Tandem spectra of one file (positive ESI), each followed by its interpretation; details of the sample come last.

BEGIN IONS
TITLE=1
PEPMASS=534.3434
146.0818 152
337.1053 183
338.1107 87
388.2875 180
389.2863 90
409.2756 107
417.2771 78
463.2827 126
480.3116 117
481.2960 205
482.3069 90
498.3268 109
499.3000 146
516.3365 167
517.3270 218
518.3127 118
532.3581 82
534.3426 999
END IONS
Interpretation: Mass differences fit 3 H2O to 480.3116. Low-mass fragments fit 146.0818 C6H12NO3+. Observed at 302 s.

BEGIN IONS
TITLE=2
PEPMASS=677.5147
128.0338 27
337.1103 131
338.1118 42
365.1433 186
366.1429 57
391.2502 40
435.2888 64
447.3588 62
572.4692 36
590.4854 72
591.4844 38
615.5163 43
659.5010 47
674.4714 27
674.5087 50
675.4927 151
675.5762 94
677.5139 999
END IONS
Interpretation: Mass differences fit H2O to 659.5010. Low-mass fragments fit 128.0338 C5H6NO3+. Observed at 624 s.

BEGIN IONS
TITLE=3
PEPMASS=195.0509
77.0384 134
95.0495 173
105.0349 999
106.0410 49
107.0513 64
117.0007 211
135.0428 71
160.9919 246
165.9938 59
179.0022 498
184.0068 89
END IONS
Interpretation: Low-mass fragments fit 77.0384 C6H5+. Observed at 359 s.

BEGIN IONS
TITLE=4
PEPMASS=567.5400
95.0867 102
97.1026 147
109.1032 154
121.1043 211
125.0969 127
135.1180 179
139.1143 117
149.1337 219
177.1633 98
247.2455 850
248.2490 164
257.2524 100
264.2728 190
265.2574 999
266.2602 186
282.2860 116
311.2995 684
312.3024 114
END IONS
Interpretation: Unknown. Observed at 630 s.

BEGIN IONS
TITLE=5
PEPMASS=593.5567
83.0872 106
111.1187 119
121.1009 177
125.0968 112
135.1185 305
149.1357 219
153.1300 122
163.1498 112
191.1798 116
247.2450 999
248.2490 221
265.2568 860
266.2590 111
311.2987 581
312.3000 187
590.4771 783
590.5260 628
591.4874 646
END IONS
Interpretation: Low-mass fragments fit 125.0968 C8H13O+, 121.1009 C9H13+. Observed at 642 s.

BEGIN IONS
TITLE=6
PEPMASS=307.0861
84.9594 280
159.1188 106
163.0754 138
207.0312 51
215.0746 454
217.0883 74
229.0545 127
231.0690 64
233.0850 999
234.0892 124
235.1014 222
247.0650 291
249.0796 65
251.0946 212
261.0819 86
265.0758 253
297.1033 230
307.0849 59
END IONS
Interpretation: Mass differences fit C2H2O to 265.0758, C2H4O2 to 247.0650, C2H2O3 to 233.0850. Observed at 260 s.

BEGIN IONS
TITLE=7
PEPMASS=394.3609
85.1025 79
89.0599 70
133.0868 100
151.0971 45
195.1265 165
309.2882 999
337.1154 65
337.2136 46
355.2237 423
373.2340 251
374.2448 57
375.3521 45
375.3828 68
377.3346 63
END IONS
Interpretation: Low-mass fragments fit 133.0868 C6H13O3+, 89.0599 C4H9O2+. Observed at 443 s.

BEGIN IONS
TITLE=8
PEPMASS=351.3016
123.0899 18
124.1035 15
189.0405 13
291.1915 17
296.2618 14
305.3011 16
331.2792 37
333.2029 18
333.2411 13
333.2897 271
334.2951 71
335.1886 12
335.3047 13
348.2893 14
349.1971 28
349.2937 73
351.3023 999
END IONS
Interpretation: Tentative composition C21H39N2O2+. Observed at 328 s.
Fragment ions: 351.3023: C21H39N2O2+ (precursor) | 333.2897: C21H37N2O+ (H2O lost)

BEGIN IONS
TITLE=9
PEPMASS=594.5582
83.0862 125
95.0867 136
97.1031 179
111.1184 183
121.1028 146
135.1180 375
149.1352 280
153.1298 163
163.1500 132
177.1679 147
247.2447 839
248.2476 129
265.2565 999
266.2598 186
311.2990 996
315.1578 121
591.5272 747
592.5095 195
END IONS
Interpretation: Low-mass fragments fit 83.0862 C6H11+. Observed at 630 s.

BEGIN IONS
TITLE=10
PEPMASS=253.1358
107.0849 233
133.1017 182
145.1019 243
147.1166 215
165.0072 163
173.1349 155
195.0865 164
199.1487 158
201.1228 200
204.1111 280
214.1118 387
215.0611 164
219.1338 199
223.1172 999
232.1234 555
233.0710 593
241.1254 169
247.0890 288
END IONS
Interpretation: Low-mass fragments fit 147.1166 C11H15+, 145.1019 C11H13+, 133.1017 C10H13+. Observed at 343 s.

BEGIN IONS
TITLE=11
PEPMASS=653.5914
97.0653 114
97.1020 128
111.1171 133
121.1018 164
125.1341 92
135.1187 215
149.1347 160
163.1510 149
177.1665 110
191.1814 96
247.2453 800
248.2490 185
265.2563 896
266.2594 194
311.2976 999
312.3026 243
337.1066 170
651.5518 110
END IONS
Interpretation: Low-mass fragments fit 121.1018 C9H13+, 111.1171 C8H15+, 97.0653 C6H9O+. Observed at 633 s.

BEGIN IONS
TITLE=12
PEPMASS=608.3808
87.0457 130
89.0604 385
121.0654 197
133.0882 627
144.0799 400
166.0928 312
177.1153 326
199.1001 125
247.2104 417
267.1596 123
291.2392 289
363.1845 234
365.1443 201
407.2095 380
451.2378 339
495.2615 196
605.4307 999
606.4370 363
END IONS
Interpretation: Low-mass fragments fit 121.0654 C8H9O+, 89.0604 C4H9O2+. Observed at 411 s.

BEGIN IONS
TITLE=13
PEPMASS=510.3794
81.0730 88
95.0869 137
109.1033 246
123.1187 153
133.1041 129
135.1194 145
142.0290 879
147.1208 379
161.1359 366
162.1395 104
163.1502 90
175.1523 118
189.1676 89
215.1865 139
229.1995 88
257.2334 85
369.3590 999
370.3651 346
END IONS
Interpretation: Mass differences fit C2H8NO4P to 369.3590. Observed at 462 s.

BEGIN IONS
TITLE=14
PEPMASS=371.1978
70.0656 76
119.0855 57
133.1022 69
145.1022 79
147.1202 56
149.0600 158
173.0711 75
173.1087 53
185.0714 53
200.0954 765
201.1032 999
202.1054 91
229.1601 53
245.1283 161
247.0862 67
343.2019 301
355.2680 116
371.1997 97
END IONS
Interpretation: Tentative composition C21H27N2O4+. Observed at 253 s.
Fragment ions: 343.2019: C20H27N2O3+ (CO lost) | 245.1283: C14H17N2O2+ | 201.1032: C12H13N2O+ | 200.0954: C12H12N2O+• | 185.0714: C11H9N2O+ | 173.0711: C10H9N2O+ | 149.0600: C9H9O2+ | 145.1022: C11H13+ | 133.1022: C10H13+ | 119.0855: C9H11+ | 70.0656: C4H8N+

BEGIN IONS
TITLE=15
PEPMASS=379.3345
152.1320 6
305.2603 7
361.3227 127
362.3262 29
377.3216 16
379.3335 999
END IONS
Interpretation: Tentative composition C23H43N2O2+. Observed at 346 s.
Fragment ions: 379.3335: C23H43N2O2+ (precursor) | 361.3227: C23H41N2O+ (H2O lost) | 305.2603: C19H33N2O+ (C4H10O lost)

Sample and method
Sample origin: Homo sapiens
MS platform: impact
Run details: material: Stool; method: C18 RP-UHPLC, positive mode, Bruker Maxis Impact
Data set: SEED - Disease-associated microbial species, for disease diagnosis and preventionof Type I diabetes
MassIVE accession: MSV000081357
